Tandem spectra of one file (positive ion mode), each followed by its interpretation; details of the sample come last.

MsmsSpectrum(Title=1, Precursor=444.1868, ChargeState="1+", mz=np.array([299.139,233.117,177.112,155.099,133.086,102.068,89.060,87.044,80.055,73.029]), intensity=np.array([15,11,20,7,59,11,100,13,10,18]), label=["","C14H17O3+","C8H17O4+","","C6H13O3+","","C4H9O2+","C4H7O2+","","C3H5O2+"])
-> Best ion formula, uncertain: C20H30NO10+. The call may need more than this one scan. Estimated probability 0.64. It comes off at 182 s.

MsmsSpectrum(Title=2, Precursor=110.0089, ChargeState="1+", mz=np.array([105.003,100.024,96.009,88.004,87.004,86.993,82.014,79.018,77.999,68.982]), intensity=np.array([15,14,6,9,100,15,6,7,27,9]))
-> Reads as magnesium adduct ion (MgC3H4NO2+). Estimated probability 0.94. It comes off at 176 s.

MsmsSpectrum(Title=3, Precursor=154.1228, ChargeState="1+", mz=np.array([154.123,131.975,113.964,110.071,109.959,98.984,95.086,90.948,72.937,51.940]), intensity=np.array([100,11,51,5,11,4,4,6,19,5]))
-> Likely inorganic or metal-containing ion. Estimated probability 0.80. It comes off at 186 s.

MsmsSpectrum(Title=4, Precursor=608.4139, ChargeState="1+", mz=np.array([173.129,134.090,133.086,129.103,90.063,89.060,87.044,86.097,84.081,84.045]), intensity=np.array([51,12,45,21,15,100,18,26,12,12]), label=["","","","","","","C4H7O2+","C5H12N+","C5H10N+","C4H6NO+"])
-> Best ion formula, uncertain: C34H58NO8+. The call may need more than this one scan. Estimated probability 0.64. It comes off at 183 s.

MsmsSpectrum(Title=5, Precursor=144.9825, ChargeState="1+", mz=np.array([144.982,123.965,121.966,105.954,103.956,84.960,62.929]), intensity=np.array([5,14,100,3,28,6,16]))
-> Likely inorganic or metal-containing ion. Estimated probability 0.80. It comes off at 178 s.

MsmsSpectrum(Title=6, Precursor=358.2704, ChargeState="1+", mz=np.array([245.186,227.175,199.181,187.145,183.081,152.071,133.101,133.086,91.891,86.097]), intensity=np.array([8,19,54,30,13,9,9,10,9,100]), label=["C12H25N2O3+","C12H23N2O2+","C11H23N2O+","C9H19N2O2+","C13H11O+","C8H10NO2+","C10H13+","","","C5H12N+"])
-> Likely formula C18H35N3O4 ([M+H]+, ion C18H36N3O4+). Estimated probability 0.92. It comes off at 180 s.
Structure candidates for C18H35N3O4 [M+H]+, most likely first: Leu-leu-leu, CC(C)CC(N)C(=O)NC(CC(C)C)C(=O)NC(CC(C)C)C(=O)O, p=0.16; something else, p=0.84

MsmsSpectrum(Title=7, Precursor=370.0668, ChargeState="1+", mz=np.array([279.242,186.022,185.052,154.050,139.063,138.055,124.039,121.052,85.029,60.081]), intensity=np.array([4,100,7,9,39,10,6,30,8,5]), label=["","C7H8NO3S+","C8H7F2N2O+","","","C7H8NO2+","C6H6NO2+","C7H7NO+•","C4H5O2+","C3H10N+"])
-> Tentatively COc1c(CS(=O)c2nc3ccc(OC(F)F)cc3[nH]2)[nH]ccc1=O (C15H13F2N3O4S, [M+H]+). Likely class: Benzimidazoles. Estimated probability 0.60. It comes off at 187 s.
Structure candidates for C15H13F2N3O4S [M+H]+, most likely first: COc1c(CS(=O)c2nc3ccc(OC(F)F)cc3[nH]2)[nH]ccc1=O, p=0.60; COc1ccnc(CS(=O)c2nc3ccc(OC(F)F)cc3[nH]2)c1O (in silico), p=0.04; something else, p=0.36

MsmsSpectrum(Title=8, Precursor=357.1447, ChargeState="1+", mz=np.array([220.935,211.080,210.076,164.071,137.060,120.081,90.977]), intensity=np.array([6,11,100,11,3,6,7]), label=["","","C10H12NO4+","C9H10NO2+","","C8H10N+",""])
-> Best ion formula, uncertain: C19H21N2O5+. Estimated probability 0.71. It comes off at 187 s.
Structure candidates for C19H20N2O5 [M+H]+, most likely first: COc1ccc2c(C(=O)c3cc(OC)c(OC)c(OC)c3N)c[nH]c2c1, p=0.22; COc1cc(C(=O)c2c[nH]c3cccc(OC)c23)c(N)c(OC)c1OC, p=0.15; COc1cc(C(=O)c2c[nH]c3c(OC)cccc23)c(N)c(OC)c1OC, p=0.09; COc1ccc2[nH]cc(C(=O)c3cc(OC)c(OC)c(OC)c3N)c2c1, p=0.07; something else, p=0.47

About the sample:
Source: Homo sapiens
Mass spectrometer: Q Exactive
Preparation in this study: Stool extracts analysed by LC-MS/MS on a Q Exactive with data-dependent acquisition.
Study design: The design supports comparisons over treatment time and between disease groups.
Sample metadata: time: week 0; clinical group: Crohn's disease; material: feces
Study: Untargeted Metabolomics Samples UCSD
